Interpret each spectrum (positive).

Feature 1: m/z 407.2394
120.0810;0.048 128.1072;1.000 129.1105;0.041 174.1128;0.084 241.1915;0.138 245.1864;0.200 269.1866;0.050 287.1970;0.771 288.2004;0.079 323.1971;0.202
C18H35N2O8+; most likely C18H34N2O8 as [M+H]+. No structure assigned. Elutes at 187 s.
Assigned peaks: 120.0810 C8H10N+ | 128.1072 C7H14NO+ | 174.1128 C8H16NO3+ | 241.1915 C13H25N2O2+ | 245.1864 C12H25N2O3+ | 269.1866 C14H25N2O3+ | 287.1970 C14H27N2O4+ | 323.1971 C17H27N2O4+ (CH8O4 lost)

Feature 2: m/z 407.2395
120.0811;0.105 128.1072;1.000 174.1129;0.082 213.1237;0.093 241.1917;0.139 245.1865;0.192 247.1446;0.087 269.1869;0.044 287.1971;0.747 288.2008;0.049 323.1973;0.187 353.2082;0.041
C18H35N2O8+; most likely C18H34N2O8 as [M+H]+. No structure assigned. Elutes at 192 s.
Assigned peaks: 120.0811 C8H10N+ | 128.1072 C7H14NO+ | 174.1129 C8H16NO3+ | 213.1237 C10H17N2O3+ | 241.1917 C13H25N2O2+ | 245.1865 C12H25N2O3+ | 269.1869 C14H25N2O3+ | 287.1971 C14H27N2O4+ | 323.1973 C17H27N2O4+ (CH8O4 lost) | 353.2082 C18H29N2O5+ (3 H2O lost)

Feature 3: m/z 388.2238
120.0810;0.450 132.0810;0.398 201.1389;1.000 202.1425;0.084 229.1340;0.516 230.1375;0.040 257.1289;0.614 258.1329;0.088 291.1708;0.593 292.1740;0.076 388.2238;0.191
C21H30N3O4+; most likely C21H29N3O4 as [M+H]+. No structure assigned. Elutes at 205 s.
Assigned peaks: 120.0810 C8H10N+ | 132.0810 C9H10N+ | 201.1389 C13H17N2+ | 229.1340 C14H17N2O+ | 257.1289 C15H17N2O2+ | 291.1708 C16H23N2O3+ (C5H7NO lost) | 388.2238 precursor

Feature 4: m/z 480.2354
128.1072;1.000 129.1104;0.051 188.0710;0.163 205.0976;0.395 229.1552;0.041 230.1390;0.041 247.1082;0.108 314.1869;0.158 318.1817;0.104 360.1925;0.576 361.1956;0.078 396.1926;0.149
C23H34N3O8+; most likely C23H33N3O8 as [M+H]+. No structure assigned. Elutes at 207 s.
Assigned peaks: 128.1072 C7H14NO+ | 188.0710 C11H10NO2+ | 205.0976 C11H13N2O2+ | 229.1552 C11H21N2O3+ | 230.1390 C11H20NO4+ | 247.1082 C13H15N2O3+ | 314.1869 C18H24N3O2+ | 318.1817 C17H24N3O3+ | 360.1925 C19H26N3O4+ | 396.1926 C22H26N3O4+ (CH8O4 lost)

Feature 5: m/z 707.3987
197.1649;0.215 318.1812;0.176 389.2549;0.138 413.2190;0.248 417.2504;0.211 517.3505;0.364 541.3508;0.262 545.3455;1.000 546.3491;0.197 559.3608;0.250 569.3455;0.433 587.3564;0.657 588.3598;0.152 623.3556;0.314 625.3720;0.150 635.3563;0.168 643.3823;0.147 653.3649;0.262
C34H55N6O10+; most likely C34H54N6O10 as [M+H]+. No structure assigned. Elutes at 232 s.
Assigned peaks: 197.1649 C11H21N2O+ | 318.1812 C17H24N3O3+ | 545.3455 C28H45N6O5+ | 643.3823 C33H51N6O7+ (CH2O2 + H2O lost) | 653.3649 C34H49N6O7+ (3 H2O lost)

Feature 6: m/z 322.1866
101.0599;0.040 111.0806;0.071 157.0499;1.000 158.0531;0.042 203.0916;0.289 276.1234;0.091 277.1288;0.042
C14H28NO7+; most likely C14H24O7 as [M+NH4]+. No structure assigned. Elutes at 254 s.
Assigned peaks: 101.0599 C5H9O2+ | 111.0806 C7H11O+ | 157.0499 C7H9O4+ | 203.0916 C9H15O5+

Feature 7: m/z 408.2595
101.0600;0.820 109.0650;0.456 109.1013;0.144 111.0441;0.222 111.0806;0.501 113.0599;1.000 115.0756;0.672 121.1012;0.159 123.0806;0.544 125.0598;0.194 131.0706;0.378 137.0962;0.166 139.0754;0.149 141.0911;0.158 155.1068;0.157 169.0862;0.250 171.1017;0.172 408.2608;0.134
C19H38NO8+; most likely C19H34O8 as [M+NH4]+. No structure assigned. Elutes at 285 s.
Assigned peaks: 101.0600 C5H9O2+ | 109.0650 C7H9O+ | 109.1013 C8H13+ | 111.0441 C6H7O2+ | 111.0806 C7H11O+ | 113.0599 C6H9O2+ | 115.0756 C6H11O2+ | 121.1012 C9H13+ | 123.0806 C8H11O+ | 125.0598 C7H9O2+ | 131.0706 C6H11O3+ | 137.0962 C9H13O+ | 139.0754 C8H11O2+ | 141.0911 C8H13O2+ | 155.1068 C9H15O2+ | 169.0862 C9H13O3+ | 171.1017 C9H15O3+ | 408.2608 precursor

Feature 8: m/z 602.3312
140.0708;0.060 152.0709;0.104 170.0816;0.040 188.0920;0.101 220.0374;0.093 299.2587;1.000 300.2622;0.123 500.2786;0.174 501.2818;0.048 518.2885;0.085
Small ions: 152.0709 C8H10NO2+, 140.0708 C7H10NO2+. Elutes at 401 s.

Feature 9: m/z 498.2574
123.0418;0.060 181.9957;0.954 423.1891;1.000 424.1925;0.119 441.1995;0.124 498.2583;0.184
Ranked ion formulas (unconfirmed): C25H37N3NaO6+, score 0.10. Elutes at 422 s.

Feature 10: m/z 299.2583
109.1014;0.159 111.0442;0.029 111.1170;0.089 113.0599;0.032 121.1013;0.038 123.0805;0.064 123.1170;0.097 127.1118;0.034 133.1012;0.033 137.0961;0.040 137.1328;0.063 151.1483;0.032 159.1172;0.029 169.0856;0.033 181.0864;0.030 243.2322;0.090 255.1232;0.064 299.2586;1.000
Small ions: 151.1483 C11H19+, 137.1328 C10H17+, 127.1118 C8H15O+, 123.1170 C9H15+, 113.0599 C6H9O2+, 111.1170 C8H15+, 109.1014 C8H13+. Ranked ion formulas (unconfirmed): C18H35O3+, score 0.42. Elutes at 433 s.

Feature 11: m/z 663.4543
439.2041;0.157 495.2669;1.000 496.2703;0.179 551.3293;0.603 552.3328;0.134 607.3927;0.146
[M+H]+ of C42H63O4P, probably Tris(2,4-di-tert-butylphenyl)phosphate, CC(C)(C)c1ccc(OP(=O)(Oc2ccc(C(C)(C)C)cc2C(C)(C)C)Oc2ccc(C(C)(C)C)cc2C(C)(C)C)c(C(C)(C)C)c1. Class: Organic phosphoric acids and derivatives. Elutes at 518 s.
Assigned peaks: 439.2041 C26H32O4P+ | 495.2669 C30H40O4P+ | 551.3293 C34H48O4P+ | 607.3927 C38H56O4P+ (C4H8 lost)
Candidates for C42H63O4P [M+H]+, with the chance of each: Tris(2,4-di-tert-butylphenyl)phosphate, CC(C)(C)c1ccc(OP(=O)(Oc2ccc(C(C)(C)C)cc2C(C)(C)C)Oc2ccc(C(C)(C)C)cc2C(C)(C)C)c(C(C)(C)C)c1, p=83% | none of these, p=17%

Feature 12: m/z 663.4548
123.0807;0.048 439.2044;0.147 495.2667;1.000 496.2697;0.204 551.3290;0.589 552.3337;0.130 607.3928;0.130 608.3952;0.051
[M+H]+ of C42H63O4P, probably Tris(2,4-di-tert-butylphenyl)phosphate, CC(C)(C)c1ccc(OP(=O)(Oc2ccc(C(C)(C)C)cc2C(C)(C)C)Oc2ccc(C(C)(C)C)cc2C(C)(C)C)c(C(C)(C)C)c1. Class: Organic phosphoric acids and derivatives. Elutes at 523 s.
Assigned peaks: 123.0807 C8H11O+ | 439.2044 C26H32O4P+ | 495.2667 C30H40O4P+ | 551.3290 C34H48O4P+ | 607.3928 C38H56O4P+ (C4H8 lost)
Candidates for C42H63O4P [M+H]+, with the chance of each: Tris(2,4-di-tert-butylphenyl)phosphate, CC(C)(C)c1ccc(OP(=O)(Oc2ccc(C(C)(C)C)cc2C(C)(C)C)Oc2ccc(C(C)(C)C)cc2C(C)(C)C)c(C(C)(C)C)c1, p=82% | none of these, p=18%

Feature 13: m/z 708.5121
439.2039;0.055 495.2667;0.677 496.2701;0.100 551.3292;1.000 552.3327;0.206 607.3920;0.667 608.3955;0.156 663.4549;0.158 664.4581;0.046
Losses from the precursor: C2H7N to 663.4549. Ranked ion formulas (unconfirmed): C44H71NO4P+, score 0.16. Elutes at 524 s.

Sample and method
Species: Brevibacillus sp. CF112
Mass spectrometer: Q Exactive
Material: culture supernatant
Extract: methanol-water (1:1)
Strain: Brevibacillus sp. CF112
Medium: R2A
Method: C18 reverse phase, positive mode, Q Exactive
Study: Populus trees 153 microbial isolates
Repository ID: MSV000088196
